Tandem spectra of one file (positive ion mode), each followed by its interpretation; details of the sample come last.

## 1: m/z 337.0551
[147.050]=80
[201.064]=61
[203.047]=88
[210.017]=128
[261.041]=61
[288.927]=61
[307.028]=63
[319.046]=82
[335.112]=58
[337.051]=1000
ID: Neutral losses: H2O to 319.046. Ion formula C13H14NaO9+; adduct and structure open. This ion alone may not settle the call. RT = 79 s

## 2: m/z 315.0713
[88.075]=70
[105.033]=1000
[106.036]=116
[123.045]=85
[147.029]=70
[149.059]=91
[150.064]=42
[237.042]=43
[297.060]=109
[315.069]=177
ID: Neutral losses: H2O to 297.060. Tentatively 2-benzoyloxy-3,4,5-trihydroxyhexanedioic acid, O=C(OC(C(=O)O)C(O)C(O)C(O)C(=O)O)c1ccccc1 (C13H14O9, [M+H]+). RT = 80 s.
Ranked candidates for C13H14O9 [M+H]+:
  2-benzoyloxy-3,4,5-trihydroxyhexanedioic acid, O=C(OC(C(=O)O)C(O)C(O)C(O)C(=O)O)c1ccccc1 (0.60)
  something else (0.40)

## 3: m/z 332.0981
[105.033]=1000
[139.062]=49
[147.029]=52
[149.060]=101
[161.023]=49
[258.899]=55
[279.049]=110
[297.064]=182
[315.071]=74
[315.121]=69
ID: Ion C13H18NO9+, likely [M+NH4]+ of C13H14O9; structure open. This scan alone may not settle the call. RT = 80 s.
Ranked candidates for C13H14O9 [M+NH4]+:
  2-benzoyloxy-3,4,5-trihydroxyhexanedioic acid, O=C(OC(C(=O)O)C(O)C(O)C(O)C(=O)O)c1ccccc1 (0.45)
  O=C(OC(C(O)C(=O)O)C(O)C(O)C(=O)O)c1ccccc1 (in silico) (0.04)
  something else (0.51)

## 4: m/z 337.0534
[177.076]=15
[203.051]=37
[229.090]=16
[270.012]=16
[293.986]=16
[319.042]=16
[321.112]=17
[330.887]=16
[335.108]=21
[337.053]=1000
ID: Neutral losses: H2O to 319.042. Ion formula C13H14NaO9+; adduct and structure open. This ion alone may not settle the call. RT = 81 s

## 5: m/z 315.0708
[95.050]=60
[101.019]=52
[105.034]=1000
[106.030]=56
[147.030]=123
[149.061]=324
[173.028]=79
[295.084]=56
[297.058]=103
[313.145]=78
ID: Neutral losses: H2O to 297.058. Best ion formula, uncertain: C13H15O9+. This scan alone may not settle the call. RT = 81 s

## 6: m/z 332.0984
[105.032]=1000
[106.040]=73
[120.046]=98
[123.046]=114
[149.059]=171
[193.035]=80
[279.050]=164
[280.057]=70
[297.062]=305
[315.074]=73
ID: Neutral losses: H2O + NH3 to 297.062. Ion C13H18NO9+, likely [M+NH4]+ of C13H14O9; structure open. This scan alone may not settle the call. RT = 81 s.
Ranked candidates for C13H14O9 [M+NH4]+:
  2-benzoyloxy-3,4,5-trihydroxyhexanedioic acid, O=C(OC(C(=O)O)C(O)C(O)C(O)C(=O)O)c1ccccc1 (0.40)
  O=C(OC(C(O)C(=O)O)C(O)C(O)C(=O)O)c1ccccc1 (in silico) (0.03)
  something else (0.57)

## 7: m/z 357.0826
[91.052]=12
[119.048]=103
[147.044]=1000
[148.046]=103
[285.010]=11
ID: Peaks explained: 147.044 C9H7O2+, 119.048 C8H7O+. Likely Coumaroyl + C6H9O8, O=C(C=Cc1ccc(O)cc1)OC(C(=O)O)C(O)C(O)C(O)C(=O)O (C15H16O10, [M+H]+). RT = 83 s.
Ranked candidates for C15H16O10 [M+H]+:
  Coumaroyl + C6H9O8, O=C(C=Cc1ccc(O)cc1)OC(C(=O)O)C(O)C(O)C(O)C(=O)O (0.81)
  something else (0.19)

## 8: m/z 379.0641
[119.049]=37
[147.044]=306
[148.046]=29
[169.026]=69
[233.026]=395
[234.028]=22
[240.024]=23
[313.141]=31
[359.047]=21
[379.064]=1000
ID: Tentatively Coumaroyl + C6H9O8, O=C(C=Cc1ccc(O)cc1)OC(C(=O)O)C(O)C(O)C(O)C(=O)O (C15H16O10, [M+Na]+). RT = 83 s.
Ranked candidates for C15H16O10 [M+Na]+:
  Coumaroyl + C6H9O8, O=C(C=Cc1ccc(O)cc1)OC(C(=O)O)C(O)C(O)C(O)C(=O)O (0.63)
  something else (0.37)

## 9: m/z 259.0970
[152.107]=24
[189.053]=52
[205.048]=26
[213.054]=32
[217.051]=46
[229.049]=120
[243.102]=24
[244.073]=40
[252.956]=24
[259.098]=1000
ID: Neutral losses: C3H6 to 217.051, C2H6O to 213.054. Ion C15H15O4+, likely [M+H]+ of C15H14O4; structure open. RT = 86 s.
Ranked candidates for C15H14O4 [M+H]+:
  5-Methoxyseselin, COc1cc2c(c3oc(=O)ccc13)C=CC(C)(C)O2 (0.14)
  Xanthoxyletin, COc1c2c(cc3oc(=O)ccc13)OC(C)(C)C=C2 (0.10)
  Alloxanthoxyletin, COc1cc2oc(=O)ccc2c2c1C=CC(C)(C)O2 (0.05)
  something else (0.71)

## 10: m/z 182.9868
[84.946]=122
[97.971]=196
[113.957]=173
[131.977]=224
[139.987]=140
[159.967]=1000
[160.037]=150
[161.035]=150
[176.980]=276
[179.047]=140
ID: Reads as inorganic or metal-containing ion. This scan alone may not settle the call. RT = 87 s

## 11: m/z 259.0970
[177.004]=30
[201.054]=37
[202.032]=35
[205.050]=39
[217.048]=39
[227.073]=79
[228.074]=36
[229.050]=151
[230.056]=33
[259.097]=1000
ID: Ion formula C15H15O4+; adduct and structure open. RT = 88 s

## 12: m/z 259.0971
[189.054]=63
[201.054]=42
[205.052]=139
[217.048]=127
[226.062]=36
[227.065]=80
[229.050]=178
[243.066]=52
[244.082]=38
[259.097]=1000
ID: Ion C15H15O4+, likely [M+H]+ of C15H14O4; structure open. RT = 90 s

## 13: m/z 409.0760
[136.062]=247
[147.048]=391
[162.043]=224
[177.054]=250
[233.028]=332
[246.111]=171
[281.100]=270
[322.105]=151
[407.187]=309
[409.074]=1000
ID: Best ion formula, uncertain: C16H18NaO11+. This scan alone may not settle the call. RT = 90 s

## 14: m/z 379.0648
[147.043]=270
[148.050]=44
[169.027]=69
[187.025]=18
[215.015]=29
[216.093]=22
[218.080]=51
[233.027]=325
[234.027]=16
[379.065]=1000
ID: Main product ions: 215.015 C6H8NaO7+, 147.043 C9H7O2+. Tentatively Coumaroyl + C6H9O8, O=C(C=Cc1ccc(O)cc1)OC(C(=O)O)C(O)C(O)C(O)C(=O)O (C15H16O10, [M+Na]+). RT = 91 s.
Ranked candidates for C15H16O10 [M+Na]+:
  Coumaroyl + C6H9O8, O=C(C=Cc1ccc(O)cc1)OC(C(=O)O)C(O)C(O)C(O)C(=O)O (0.63)
  something else (0.37)

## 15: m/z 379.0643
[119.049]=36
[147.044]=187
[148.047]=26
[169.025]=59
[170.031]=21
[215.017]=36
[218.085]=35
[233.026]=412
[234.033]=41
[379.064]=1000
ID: Fragments: 233.026 C6H10NaO8+, 169.025 C9H6NaO2+, 147.044 C9H7O2+. Tentatively Coumaroyl + C6H9O8, O=C(C=Cc1ccc(O)cc1)OC(C(=O)O)C(O)C(O)C(O)C(=O)O (C15H16O10, [M+Na]+). RT = 92 s.
Ranked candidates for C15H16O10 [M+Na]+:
  Coumaroyl + C6H9O8, O=C(C=Cc1ccc(O)cc1)OC(C(=O)O)C(O)C(O)C(O)C(=O)O (0.63)
  something else (0.37)

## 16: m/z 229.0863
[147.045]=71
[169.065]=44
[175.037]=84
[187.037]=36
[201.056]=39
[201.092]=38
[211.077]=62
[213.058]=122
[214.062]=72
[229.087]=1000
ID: Neutral losses: CO to 201.092, C2H4 to 201.056, C2H4O2 to 169.065. Fragment formulas: 201.056 C12H9O3+, 169.065 C12H9O+, 147.045 C9H7O2+. Ion C14H13O3+, likely [M+H]+ of C14H12O3; structure open. RT = 92 s

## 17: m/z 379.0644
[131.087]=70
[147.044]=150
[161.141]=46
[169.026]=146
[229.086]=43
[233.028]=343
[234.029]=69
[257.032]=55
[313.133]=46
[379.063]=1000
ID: [M+Na]+ of C15H16O10; a weak lead is Coumaroyl + C6H9O8, O=C(C=Cc1ccc(O)cc1)OC(C(=O)O)C(O)C(O)C(O)C(=O)O or something close to it. This scan alone may not settle the call. RT = 93 s.
Ranked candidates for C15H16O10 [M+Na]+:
  Coumaroyl + C6H9O8, O=C(C=Cc1ccc(O)cc1)OC(C(=O)O)C(O)C(O)C(O)C(=O)O (0.22)
  something else (0.78)

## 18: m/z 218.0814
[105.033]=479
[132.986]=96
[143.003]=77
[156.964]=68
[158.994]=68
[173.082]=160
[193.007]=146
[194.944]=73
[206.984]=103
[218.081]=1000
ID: Best ion formula, uncertain: C12H12NO3+. RT = 94 s

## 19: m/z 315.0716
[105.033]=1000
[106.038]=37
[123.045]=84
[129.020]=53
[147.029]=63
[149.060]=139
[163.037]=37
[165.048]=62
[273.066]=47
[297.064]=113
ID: Best ion formula, uncertain: C13H15O9+. This ion alone may not settle the call. RT = 96 s

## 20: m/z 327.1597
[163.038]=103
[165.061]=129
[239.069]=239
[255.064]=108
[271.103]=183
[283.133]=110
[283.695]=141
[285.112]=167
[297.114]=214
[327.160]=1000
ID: Neutral losses: C3H6 to 285.112. Fragments: 297.114 C18H17O4+, 239.069 C15H11O3+. Best ion formula, uncertain: C20H23O4+. RT = 98 s

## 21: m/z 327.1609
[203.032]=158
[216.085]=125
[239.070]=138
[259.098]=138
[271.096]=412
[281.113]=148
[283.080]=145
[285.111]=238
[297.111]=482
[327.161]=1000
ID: Neutral losses: C5H8 to 259.098. Ion formula C20H23O4+; adduct and structure open. This scan alone may not settle the call. RT = 99 s

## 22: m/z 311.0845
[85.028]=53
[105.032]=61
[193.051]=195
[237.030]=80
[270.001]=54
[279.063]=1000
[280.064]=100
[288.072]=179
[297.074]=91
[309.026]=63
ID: Reads as metal adduct ion. RT = 100 s

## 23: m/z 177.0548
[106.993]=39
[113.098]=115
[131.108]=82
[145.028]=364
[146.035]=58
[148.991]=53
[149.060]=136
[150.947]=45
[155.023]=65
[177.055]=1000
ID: Neutral losses: CO to 149.060, CH4O to 145.028. Assigned ions: 149.060 C9H9O2+, 145.028 C9H5O2+. Best ion formula, uncertain: C10H9O3+. RT = 101 s.
Ranked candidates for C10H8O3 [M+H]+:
  3-(methoxymethylidene)-3a,4-dihydro-1-benzofuran-2-one, COC=C1C(=O)OC2=C=C=CCC21 (0.11)
  something else (0.89)

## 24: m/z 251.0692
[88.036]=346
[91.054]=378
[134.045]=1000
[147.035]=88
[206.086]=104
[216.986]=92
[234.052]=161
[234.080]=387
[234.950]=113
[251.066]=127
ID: Ion formula C14H12NaO3+; adduct and structure open. This ion alone may not settle the call. Much of the strong signal is not assigned to this ion. RT = 102 s

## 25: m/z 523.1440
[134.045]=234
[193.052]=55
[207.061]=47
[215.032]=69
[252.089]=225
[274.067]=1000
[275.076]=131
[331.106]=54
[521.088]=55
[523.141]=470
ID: Ion C22H28NaO13+, likely [M+Na]+ of C22H28O13; structure open. This ion alone may not settle the call. RT = 103 s

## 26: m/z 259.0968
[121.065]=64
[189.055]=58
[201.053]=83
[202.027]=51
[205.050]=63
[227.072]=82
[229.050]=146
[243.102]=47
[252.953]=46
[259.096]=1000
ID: Ion C15H15O4+, likely [M+H]+ of C15H14O4; structure open. RT = 104 s.
Ranked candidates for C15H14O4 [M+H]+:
  5-Methoxyseselin, COc1cc2c(c3oc(=O)ccc13)C=CC(C)(C)O2 (0.16)
  Xanthoxyletin, COc1c2c(cc3oc(=O)ccc13)OC(C)(C)C=C2 (0.08)
  Alloxanthoxyletin, COc1cc2oc(=O)ccc2c2c1C=CC(C)(C)O2 (0.05)
  something else (0.71)

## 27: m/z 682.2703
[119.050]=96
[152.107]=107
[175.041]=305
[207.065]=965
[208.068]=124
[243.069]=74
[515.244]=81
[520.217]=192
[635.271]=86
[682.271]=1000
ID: Neutral losses: C6H10O5 to 520.217. No formula scored well. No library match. RT = 107 s

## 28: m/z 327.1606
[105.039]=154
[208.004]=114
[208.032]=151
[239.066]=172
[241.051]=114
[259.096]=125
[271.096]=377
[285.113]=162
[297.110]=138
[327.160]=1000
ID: Neutral losses: C3H6 to 285.113, C4H8 to 271.096, C5H8 to 259.096. Best ion formula, uncertain: C20H23O4+. This scan alone may not settle the call. RT = 108 s

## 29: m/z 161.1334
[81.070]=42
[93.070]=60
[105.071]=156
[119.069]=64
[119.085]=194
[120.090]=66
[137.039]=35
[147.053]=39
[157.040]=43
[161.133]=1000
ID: Neutral losses: C4H8 to 105.071, C5H8 to 93.070. Ion formula C12H17+; adduct and structure open. This scan alone may not settle the call. RT = 109 s

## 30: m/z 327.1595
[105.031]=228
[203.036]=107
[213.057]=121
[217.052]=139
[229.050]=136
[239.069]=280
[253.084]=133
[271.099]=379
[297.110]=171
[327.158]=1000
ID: Ion formula C20H23O4+; adduct and structure open. RT = 109 s

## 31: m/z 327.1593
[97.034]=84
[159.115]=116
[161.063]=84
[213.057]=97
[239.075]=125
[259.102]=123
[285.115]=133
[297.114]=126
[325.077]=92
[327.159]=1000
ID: Fragment formulas: 297.114 C18H17O4+, 159.115 C12H15+. Best ion formula, uncertain: C20H23O4+. RT = 110 s

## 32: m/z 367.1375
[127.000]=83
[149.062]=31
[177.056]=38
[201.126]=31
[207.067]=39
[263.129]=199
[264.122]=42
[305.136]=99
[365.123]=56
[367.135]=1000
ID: Best ion formula, uncertain: C16H24NaO8+. This scan alone may not settle the call. RT = 111 s

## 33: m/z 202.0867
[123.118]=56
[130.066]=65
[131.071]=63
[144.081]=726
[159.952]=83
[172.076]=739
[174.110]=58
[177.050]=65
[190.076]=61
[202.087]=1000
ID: Neutral losses: CH2O to 172.076. Ion C12H12NO2+, likely [M+H]+ of C12H11NO2; structure open. This scan alone may not settle the call. RT = 113 s

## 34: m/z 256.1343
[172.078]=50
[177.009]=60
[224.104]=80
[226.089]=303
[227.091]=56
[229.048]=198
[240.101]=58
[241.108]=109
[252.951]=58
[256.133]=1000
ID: Best ion formula, uncertain: C16H18NO2+. RT = 113 s

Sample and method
Organism or sample type: Citrus sinensis
Mass spectrometer: maXis 4G
Preparation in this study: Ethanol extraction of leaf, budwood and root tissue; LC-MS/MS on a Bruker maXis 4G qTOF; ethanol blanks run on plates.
Run details: disease rating: 4.5; strain: Parson Brown scion; setting: orchard grove; health: Sick; genotype: rootstock Sour Orange; material: Roots; extract: ethanol
Study: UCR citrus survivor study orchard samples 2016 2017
